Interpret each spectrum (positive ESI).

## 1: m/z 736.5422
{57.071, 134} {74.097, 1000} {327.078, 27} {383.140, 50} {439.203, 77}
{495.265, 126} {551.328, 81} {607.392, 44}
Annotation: By mass alone: 74.097 C4H12N+. Tentative formulas, best first: C46H75NO4P+, score 0.16. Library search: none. RT = 6.3 min

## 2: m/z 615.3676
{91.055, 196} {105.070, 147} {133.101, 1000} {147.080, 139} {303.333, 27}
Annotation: Tentative formulas, best first: C39H51O6+, score 0.80. If right, neutral C39H50O6, [M+H]+. Under C39H51O6+: fragments: 147.080 C10H11O+, 133.101 C10H13+, 105.070 C8H9+, 91.055 C7H7+. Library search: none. RT = 6.5 min

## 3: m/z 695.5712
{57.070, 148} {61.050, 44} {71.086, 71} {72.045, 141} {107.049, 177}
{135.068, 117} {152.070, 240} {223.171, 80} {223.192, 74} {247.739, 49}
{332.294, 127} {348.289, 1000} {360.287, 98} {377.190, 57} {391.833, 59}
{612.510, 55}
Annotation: Possibly a dimer of the ion at 348.289. By mass alone: 152.070 C8H10NO2+, 107.049 C7H7O+, 72.045 C3H6NO+, 71.086 C5H11+, 57.070 C4H9+. No formula scored well. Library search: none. RT = 7.8 min

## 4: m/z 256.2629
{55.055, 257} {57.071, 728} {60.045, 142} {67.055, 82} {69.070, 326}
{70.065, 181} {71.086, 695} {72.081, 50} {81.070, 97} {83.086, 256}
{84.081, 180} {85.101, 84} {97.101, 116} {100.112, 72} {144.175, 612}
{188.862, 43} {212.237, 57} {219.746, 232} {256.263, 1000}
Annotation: C16H34NO+; most likely C16H33NO as [M+H]+. No structure assigned. RT = 6.4 min.
Assigned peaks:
  256.263 = precursor
  212.237 = C14H30N+ (C2H4O lost)
  144.175 = C9H22N+ (C7H12O lost)
  100.112 = C6H14N+ (C10H20O lost)
  97.101 = C7H13+ (C9H21NO lost)
  85.101 = C6H13+ (C10H21NO lost)
  84.081 = C5H10N+ (C11H24O lost)
  83.086 = C6H11+ (C10H23NO lost)
  81.070 = C6H9+ (C10H25NO lost)
  72.081 = C4H10N+ (C12H24O lost)
  71.086 = C5H11+ (C11H23NO lost)
  70.065 = C4H8N+ (C12H26O lost)
  69.070 = C5H9+ (C11H25NO lost)
  67.055 = C5H7+ (C11H27NO lost)
  60.045 = C2H6NO+ (C14H28 lost)
  57.071 = C4H9+ (C12H25NO lost)
  55.055 = C4H7+

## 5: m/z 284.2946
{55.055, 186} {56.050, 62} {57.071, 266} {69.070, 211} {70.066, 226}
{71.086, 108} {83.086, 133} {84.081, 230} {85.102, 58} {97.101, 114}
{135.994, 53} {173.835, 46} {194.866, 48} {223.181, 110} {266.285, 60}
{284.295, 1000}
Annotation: C18H38NO+; most likely C18H37NO as [M+H]+. No structure assigned. RT = 6.6 min.
Assigned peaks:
  284.295 = precursor
  266.285 = C18H36N+ (H2O lost)
  97.101 = C7H13+ (C11H25NO lost)
  85.102 = C6H13+ (C12H25NO lost)
  84.081 = C5H10N+
  83.086 = C6H11+
  71.086 = C5H11+
  70.066 = C4H8N+
  69.070 = C5H9+
  57.071 = C4H9+
  56.050 = C3H6N+
  55.055 = C4H7+
Possible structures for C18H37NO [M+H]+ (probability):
  0.18 N-octadecylidenehydroxylamine, CCCCCCCCCCCCCCCCCC=NO
  0.82 other

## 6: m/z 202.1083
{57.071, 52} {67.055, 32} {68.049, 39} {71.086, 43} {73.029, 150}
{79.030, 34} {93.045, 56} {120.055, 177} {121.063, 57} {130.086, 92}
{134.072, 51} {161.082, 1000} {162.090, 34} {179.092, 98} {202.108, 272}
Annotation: Tentative composition C10H12N5+. The call may need more than this one scan. RT = 7.3 min.
Assigned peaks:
  202.108 = precursor
  161.082 = C8H9N4+ (C2H3N lost)
  134.072 = C7H8N3+ (C3H4N2 lost)
  120.055 = C6H6N3+ (C4H6N2 lost)
  93.045 = C5H5N2+ (C5H7N3 lost)
  57.071 = C4H9+ (C6H3N5 lost)

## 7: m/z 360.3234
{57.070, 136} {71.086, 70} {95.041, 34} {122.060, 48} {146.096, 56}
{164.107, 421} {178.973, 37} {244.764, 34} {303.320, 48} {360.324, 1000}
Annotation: The ion is C22H43NNaO+. Another ion of the same compound would help confirm this. RT = 6.4 min

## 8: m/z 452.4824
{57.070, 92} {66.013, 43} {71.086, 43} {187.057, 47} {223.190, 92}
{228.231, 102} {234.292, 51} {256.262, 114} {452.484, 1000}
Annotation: C30H62NO+; most likely C30H61NO as [M+H]+. No structure assigned. RT = 6.6 min

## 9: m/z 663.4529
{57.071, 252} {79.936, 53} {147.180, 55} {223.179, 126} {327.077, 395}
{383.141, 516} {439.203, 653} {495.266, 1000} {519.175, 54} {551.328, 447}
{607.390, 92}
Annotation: [M+H]+ of C42H63O4P; probably Tris(2,4-di-tert-butylphenyl)phosphate, CC(C)(C)c1ccc(OP(=O)(Oc2ccc(C(C)(C)C)cc2C(C)(C)C)Oc2ccc(C(C)(C)C)cc2C(C)(C)C)c(C(C)(C)C)c1 or a near isomer. Likely class: Organic phosphoric acids and derivatives. RT = 8.0 min.
Assigned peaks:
  607.390 = C38H56O4P+ (C4H8 lost)
  551.328 = C34H48O4P+ (C8H16 lost)
  495.266 = C30H40O4P+ (C12H24 lost)
  439.203 = C26H32O4P+
  383.141 = C22H24O4P+
  327.077 = C18H16O4P+
  57.071 = C4H9+
Possible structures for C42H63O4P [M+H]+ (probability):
  0.31 Tris(2,4-di-tert-butylphenyl)phosphate, CC(C)(C)c1ccc(OP(=O)(Oc2ccc(C(C)(C)C)cc2C(C)(C)C)Oc2ccc(C(C)(C)C)cc2C(C)(C)C)c(C(C)(C)C)c1
  0.05 tris(3,5-ditert-butylphenyl) phosphate, CC(C)(C)c1cc(OP(=O)(Oc2cc(C(C)(C)C)cc(C(C)(C)C)c2)Oc2cc(C(C)(C)C)cc(C(C)(C)C)c2)cc(C(C)(C)C)c1
  0.05 tris[2-(2,4,4-trimethylpentan-2-yl)phenyl] phosphate, CC(C)(C)CC(C)(C)c1ccccc1OP(=O)(Oc1ccccc1C(C)(C)CC(C)(C)C)Oc1ccccc1C(C)(C)CC(C)(C)C
  0.59 other

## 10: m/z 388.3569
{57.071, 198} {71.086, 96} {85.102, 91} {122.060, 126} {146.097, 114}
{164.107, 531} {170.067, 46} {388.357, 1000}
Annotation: C26H46NO+; most likely C26H45NO as [M+H]+. No structure assigned. RT = 6.7 min.
Assigned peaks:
  388.357 = precursor
  164.107 = C10H14NO+
  146.097 = C10H12N+
  122.060 = C7H8NO+
  85.102 = C6H13+
  71.086 = C5H11+
  57.071 = C4H9+

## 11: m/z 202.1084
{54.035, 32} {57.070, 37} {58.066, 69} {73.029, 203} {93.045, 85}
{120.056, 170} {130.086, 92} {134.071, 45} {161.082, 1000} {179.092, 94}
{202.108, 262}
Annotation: The ion is C10H12N5+. A better scan would help confirm this. RT = 7.8 min.
Assigned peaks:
  202.108 = precursor
  161.082 = C8H9N4+ (C2H3N lost)
  134.071 = C7H8N3+ (C3H4N2 lost)
  120.056 = C6H6N3+ (C4H6N2 lost)
  93.045 = C5H5N2+ (C5H7N3 lost)
  58.066 = C3H8N+ (C7H4N4 lost)

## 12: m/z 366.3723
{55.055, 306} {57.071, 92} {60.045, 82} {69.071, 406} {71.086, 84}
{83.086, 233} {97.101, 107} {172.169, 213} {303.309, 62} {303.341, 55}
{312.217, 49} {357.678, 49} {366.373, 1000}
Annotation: C24H48NO+; most likely C24H47NO as [M+H]+. No structure assigned. RT = 6.4 min.
Assigned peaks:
  366.373 = precursor
  172.169 = C10H22NO+ (C14H26 lost)
  97.101 = C7H13+
  83.086 = C6H11+
  71.086 = C5H11+
  69.071 = C5H9+
  60.045 = C2H6NO+
  57.071 = C4H9+
  55.055 = C4H7+

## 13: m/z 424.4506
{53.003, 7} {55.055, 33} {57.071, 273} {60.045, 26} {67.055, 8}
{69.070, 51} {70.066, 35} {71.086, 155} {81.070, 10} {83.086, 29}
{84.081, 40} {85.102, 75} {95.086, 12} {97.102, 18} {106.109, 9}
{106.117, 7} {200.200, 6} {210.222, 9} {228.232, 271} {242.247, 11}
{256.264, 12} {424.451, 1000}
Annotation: C28H58NO+; most likely C28H57NO as [M+H]+. No structure assigned. RT = 7.7 min.
Assigned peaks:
  424.451 = precursor
  256.264 = C16H34NO+ (C12H24 lost)
  242.247 = C15H32NO+ (C13H26 lost)
  228.232 = C14H30NO+ (C14H28 lost)
  97.102 = C7H13+
  95.086 = C7H11+
  85.102 = C6H13+
  84.081 = C5H10N+
  83.086 = C6H11+
  71.086 = C5H11+
  70.066 = C4H8N+
  69.070 = C5H9+
  60.045 = C2H6NO+
  57.071 = C4H9+
  55.055 = C4H7+
Possible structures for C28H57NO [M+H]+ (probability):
  0.18 N-tetradecyltetradecan-1-imine oxide, CCCCCCCCCCCCCC=[N+]([O-])CCCCCCCCCCCCCC
  0.82 other

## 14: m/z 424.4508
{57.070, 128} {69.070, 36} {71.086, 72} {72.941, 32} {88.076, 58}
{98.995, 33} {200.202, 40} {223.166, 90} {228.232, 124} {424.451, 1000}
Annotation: [M+H]+ of C28H57NO; a weak lead is N-tetradecyltetradecanamide, CCCCCCCCCCCCCCNC(=O)CCCCCCCCCCCCC or something close to it. RT = 7.6 min.
Assigned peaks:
  424.451 = precursor
  228.232 = C14H30NO+ (C14H28 lost)
  200.202 = C12H26NO+
  88.076 = C4H10NO+
  71.086 = C5H11+
  69.070 = C5H9+
  57.070 = C4H9+
Possible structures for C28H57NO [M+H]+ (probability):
  0.63 N-tetradecyltetradecanamide, CCCCCCCCCCCCCCNC(=O)CCCCCCCCCCCCC
  0.37 other

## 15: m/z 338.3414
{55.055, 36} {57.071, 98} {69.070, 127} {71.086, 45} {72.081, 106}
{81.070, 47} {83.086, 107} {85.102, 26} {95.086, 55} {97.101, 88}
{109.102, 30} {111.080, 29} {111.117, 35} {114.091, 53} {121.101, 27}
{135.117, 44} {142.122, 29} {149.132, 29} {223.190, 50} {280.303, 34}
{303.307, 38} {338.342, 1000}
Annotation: C22H44NO+; most likely C22H43NO as [M+H]+. No structure assigned. RT = 6.6 min.
Assigned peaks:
  338.342 = precursor
  149.132 = C11H17+ (C11H27NO lost)
  142.122 = C8H16NO+ (C14H28 lost)
  135.117 = C10H15+
  121.101 = C9H13+
  114.091 = C6H12NO+
  111.117 = C8H15+
  111.080 = C7H11O+
  109.102 = C8H13+
  97.101 = C7H13+
  95.086 = C7H11+
  85.102 = C6H13+
  83.086 = C6H11+
  81.070 = C6H9+
  72.081 = C4H10N+
  71.086 = C5H11+
  69.070 = C5H9+
  57.071 = C4H9+
  55.055 = C4H7+

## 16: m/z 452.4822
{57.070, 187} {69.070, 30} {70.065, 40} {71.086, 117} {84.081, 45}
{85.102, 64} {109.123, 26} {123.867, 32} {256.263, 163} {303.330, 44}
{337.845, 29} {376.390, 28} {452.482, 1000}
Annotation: C30H62NO+; most likely C30H61NO as [M+H]+. No structure assigned. RT = 7.0 min.
Assigned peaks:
  452.482 = precursor
  256.263 = C16H34NO+ (C14H28 lost)
  85.102 = C6H13+
  84.081 = C5H10N+
  71.086 = C5H11+
  70.065 = C4H8N+
  69.070 = C5H9+
  57.070 = C4H9+
Possible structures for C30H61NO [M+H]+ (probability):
  0.07 N,N-di(tetradecyl)acetamide, CCCCCCCCCCCCCCN(CCCCCCCCCCCCCC)C(C)=O
  0.04 N-pentadecyl-N-tetradecylformamide, CCCCCCCCCCCCCCCN(C=O)CCCCCCCCCCCCCC
  0.04 N-tetradecylhexadecanamide, CCCCCCCCCCCCCCCC(=O)NCCCCCCCCCCCCCC
  0.85 other

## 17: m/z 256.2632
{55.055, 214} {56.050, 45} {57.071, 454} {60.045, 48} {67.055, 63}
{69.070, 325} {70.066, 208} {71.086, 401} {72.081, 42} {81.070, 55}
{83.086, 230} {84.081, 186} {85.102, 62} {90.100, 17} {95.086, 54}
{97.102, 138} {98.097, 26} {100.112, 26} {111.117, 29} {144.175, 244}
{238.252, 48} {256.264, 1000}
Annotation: C16H34NO+; most likely C16H33NO as [M+H]+. No structure assigned. RT = 6.3 min.
Assigned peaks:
  256.264 = precursor
  238.252 = C16H32N+ (H2O lost)
  144.175 = C9H22N+ (C7H12O lost)
  111.117 = C8H15+ (C8H19NO lost)
  100.112 = C6H14N+ (C10H20O lost)
  98.097 = C6H12N+ (C10H22O lost)
  97.102 = C7H13+ (C9H21NO lost)
  95.086 = C7H11+ (C9H23NO lost)
  85.102 = C6H13+ (C10H21NO lost)
  84.081 = C5H10N+ (C11H24O lost)
  83.086 = C6H11+ (C10H23NO lost)
  81.070 = C6H9+ (C10H25NO lost)
  72.081 = C4H10N+ (C12H24O lost)
  71.086 = C5H11+ (C11H23NO lost)
  70.066 = C4H8N+ (C12H26O lost)
  69.070 = C5H9+ (C11H25NO lost)
  67.055 = C5H7+ (C11H27NO lost)
  60.045 = C2H6NO+ (C14H28 lost)
  57.071 = C4H9+ (C12H25NO lost)
  56.050 = C3H6N+
  55.055 = C4H7+

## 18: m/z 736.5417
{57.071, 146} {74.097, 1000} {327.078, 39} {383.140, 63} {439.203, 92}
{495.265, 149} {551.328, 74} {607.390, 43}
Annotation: By mass alone: 74.097 C4H12N+. Tentative formulas, best first: C48H70N3O3+, score 0.09. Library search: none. RT = 6.3 min

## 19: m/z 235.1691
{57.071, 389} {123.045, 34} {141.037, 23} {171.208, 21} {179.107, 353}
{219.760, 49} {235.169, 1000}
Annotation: [M+H]+ of C15H22O2, probably 3,5-Ditert-butyl-4-hydroxybenzaldehyde, CC(C)(C)c1cc(C=O)cc(C(C)(C)C)c1O. RT = 8.0 min.
Assigned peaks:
  235.169 = precursor
  179.107 = C11H15O2+ from *c1cc(C=O)cc(C(C)(C)C)c1O
  123.045 = C7H7O2+ (C8H16 lost)
  57.071 = C4H9+ from *C(C)(C)C
Possible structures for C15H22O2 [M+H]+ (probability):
  0.88 3,5-Ditert-butyl-4-hydroxybenzaldehyde, CC(C)(C)c1cc(C=O)cc(C(C)(C)C)c1O
  0.06 3,5-Di-tert-butylsalicylaldehyde, CC(C)(C)c1cc(C=O)c(O)c(C(C)(C)C)c1
  0.06 other

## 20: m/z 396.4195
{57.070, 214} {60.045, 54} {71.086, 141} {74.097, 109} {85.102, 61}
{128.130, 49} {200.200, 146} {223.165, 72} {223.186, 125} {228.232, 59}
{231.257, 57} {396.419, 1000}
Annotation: C26H54NO+; most likely C26H53NO as [M+H]+. No structure assigned. RT = 7.0 min.
Assigned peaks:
  396.419 = precursor
  228.232 = C14H30NO+ (C12H24 lost)
  200.200 = C12H26NO+ (C14H28 lost)
  85.102 = C6H13+
  74.097 = C4H12N+
  71.086 = C5H11+
  60.045 = C2H6NO+
  57.070 = C4H9+

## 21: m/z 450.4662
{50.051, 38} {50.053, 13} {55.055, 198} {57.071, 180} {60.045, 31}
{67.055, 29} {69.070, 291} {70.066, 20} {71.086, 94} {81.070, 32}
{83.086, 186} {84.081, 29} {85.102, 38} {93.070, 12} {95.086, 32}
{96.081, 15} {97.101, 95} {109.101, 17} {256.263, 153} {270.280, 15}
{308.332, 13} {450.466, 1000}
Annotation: Tentative composition C30H60NO+. RT = 7.8 min.
Assigned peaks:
  450.466 = precursor
  308.332 = C21H42N+ (C9H18O lost)
  270.280 = C17H36NO+ (C13H24 lost)
  256.263 = C16H34NO+ (C14H26 lost)
  109.101 = C8H13+
  97.101 = C7H13+
  96.081 = C6H10N+
  95.086 = C7H11+
  93.070 = C7H9+
  85.102 = C6H13+
  84.081 = C5H10N+
  83.086 = C6H11+
  81.070 = C6H9+
  71.086 = C5H11+
  70.066 = C4H8N+
  69.070 = C5H9+
  67.055 = C5H7+
  60.045 = C2H6NO+
  57.071 = C4H9+
  55.055 = C4H7+

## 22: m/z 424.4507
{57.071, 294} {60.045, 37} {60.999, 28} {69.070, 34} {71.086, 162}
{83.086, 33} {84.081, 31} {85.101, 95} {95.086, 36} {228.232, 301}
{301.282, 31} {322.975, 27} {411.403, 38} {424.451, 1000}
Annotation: C28H58NO+; most likely C28H57NO as [M+H]+. No structure assigned. RT = 7.8 min.
Assigned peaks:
  424.451 = precursor
  228.232 = C14H30NO+ (C14H28 lost)
  95.086 = C7H11+
  85.101 = C6H13+
  84.081 = C5H10N+
  83.086 = C6H11+
  71.086 = C5H11+
  69.070 = C5H9+
  60.045 = C2H6NO+
  57.071 = C4H9+
Possible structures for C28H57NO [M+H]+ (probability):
  0.18 N-tetradecyltetradecan-1-imine oxide, CCCCCCCCCCCCCC=[N+]([O-])CCCCCCCCCCCCCC
  0.82 other

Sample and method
Organism: Pseudomonas donghuensis
Instrument: Q Exactive HF
Study design: Non-targeted metabolomics compares Pseudomonas donghuensis SVBP6 wild type with a mutant strain, sampled at different growth phases, to find a fungistatic metabolite. Medium-only controls and blanks are included.
This injection: genotype: wild type; strain: SVBP6
Title: Pseudomonas donghuensis - fungistatic metabolite - Kinetic profile
